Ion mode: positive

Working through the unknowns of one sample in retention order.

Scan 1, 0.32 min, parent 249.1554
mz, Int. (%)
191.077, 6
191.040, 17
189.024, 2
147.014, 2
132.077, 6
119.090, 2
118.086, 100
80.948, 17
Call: Tentative composition C9H21N4O4+. Another ion of the same compound would help confirm this. Confidence 0.83.
Assigned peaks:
- 118.086 C5H12NO2+
- 132.077 C4H10N3O2+
- 191.077 C5H11N4O4+

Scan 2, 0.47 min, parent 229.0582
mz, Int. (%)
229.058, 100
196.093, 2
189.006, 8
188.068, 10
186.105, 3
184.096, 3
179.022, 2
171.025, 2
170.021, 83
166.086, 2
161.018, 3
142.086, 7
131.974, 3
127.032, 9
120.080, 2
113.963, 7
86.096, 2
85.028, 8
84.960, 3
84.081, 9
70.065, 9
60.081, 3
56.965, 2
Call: Tentative composition C10H10N2NaO3+. This spectrum alone may not be enough to confirm it. Confidence 0.66.
Assigned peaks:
- 70.065 C4H8N+
- 85.028 C4H5O2+
- 170.021 C8H5NNaO2+
- 229.058 precursor

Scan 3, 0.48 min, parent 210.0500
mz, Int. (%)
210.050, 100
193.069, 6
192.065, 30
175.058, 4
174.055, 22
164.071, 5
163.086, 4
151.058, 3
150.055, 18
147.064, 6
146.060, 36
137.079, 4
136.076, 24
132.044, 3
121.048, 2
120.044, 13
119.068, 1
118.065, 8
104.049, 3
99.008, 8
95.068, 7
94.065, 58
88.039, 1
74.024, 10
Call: Fragments with one fitting formula: 99.008 C4H3O3+, 74.024 C2H4NO2+.

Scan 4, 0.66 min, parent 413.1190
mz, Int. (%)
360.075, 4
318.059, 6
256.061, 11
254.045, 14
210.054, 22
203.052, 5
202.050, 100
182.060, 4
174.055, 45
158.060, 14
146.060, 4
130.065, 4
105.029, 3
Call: Ranked ion formulas (unconfirmed): C17H21N2O10+ (86% of fragment height). If right, neutral C17H20N2O10, [M+H]+. Under C17H21N2O10+: assigned ions: 256.061 C14H10NO4+, 254.045 C14H8NO4+, 210.054 C13H8NO2+, 202.050 C11H8NO3+, 182.060 C12H8NO+, 174.055 C10H8NO2+, 158.060 C10H8NO+, 146.060 C9H8NO+.

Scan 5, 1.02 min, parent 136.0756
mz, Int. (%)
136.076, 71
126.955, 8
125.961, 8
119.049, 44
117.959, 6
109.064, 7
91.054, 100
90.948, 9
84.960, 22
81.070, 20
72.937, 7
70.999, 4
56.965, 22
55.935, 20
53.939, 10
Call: Composition C8H10NO+; not identified further. This scan alone may not settle the call. Confidence 0.97.
Assigned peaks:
- 81.070 C6H9+
- 91.054 C7H7+
- 109.064 C7H9O+
- 119.049 C8H7O+
- 136.076 precursor

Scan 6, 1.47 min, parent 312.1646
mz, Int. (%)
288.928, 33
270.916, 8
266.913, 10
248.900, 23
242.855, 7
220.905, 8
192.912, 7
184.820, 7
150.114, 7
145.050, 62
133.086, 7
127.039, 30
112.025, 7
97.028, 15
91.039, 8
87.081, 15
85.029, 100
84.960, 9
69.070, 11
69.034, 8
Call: C12H26NO8+; most likely C12H22O8 as [M+NH4]+. No structure assigned. Confidence 0.84.
Assigned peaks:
- 69.034 C4H5O+
- 69.070 C5H9+
- 85.029 C4H5O2+
- 87.081 C5H11O+
- 91.039 C3H7O3+
- 97.028 C5H5O2+
- 127.039 C6H7O3+
- 133.086 C6H13O3+
- 145.050 C6H9O4+

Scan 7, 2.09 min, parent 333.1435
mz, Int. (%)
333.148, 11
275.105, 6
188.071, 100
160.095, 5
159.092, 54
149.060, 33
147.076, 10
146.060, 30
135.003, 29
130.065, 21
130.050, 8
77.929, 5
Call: Precursor loses C8H13NO5 to 130.065. Fragments with one fitting formula: 159.092 C10H11N2+, 147.076 C5H11N2O3+, 130.065 C9H8N+, 130.050 C5H8NO3+. Commonly read as 159.092 (tryptophan immonium), 130.065 (indole methylene), though other structures fit. Ranked ion formulas (unconfirmed): C17H21N2O5+ (76% of fragment height).

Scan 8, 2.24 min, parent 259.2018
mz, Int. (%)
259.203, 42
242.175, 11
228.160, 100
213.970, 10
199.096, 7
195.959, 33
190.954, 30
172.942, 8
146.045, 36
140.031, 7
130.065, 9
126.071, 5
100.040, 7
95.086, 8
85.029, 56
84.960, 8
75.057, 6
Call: Tentative composition C13H27N2O3+. This scan alone may not settle the call. Confidence 0.83.
Assigned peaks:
- 85.029 C4H5O2+
- 95.086 C7H11+
- 100.040 C4H6NO2+
- 130.065 C9H8N+
- 228.160 C12H22NO3+
- 242.175 C13H24NO3+
- 259.203 precursor
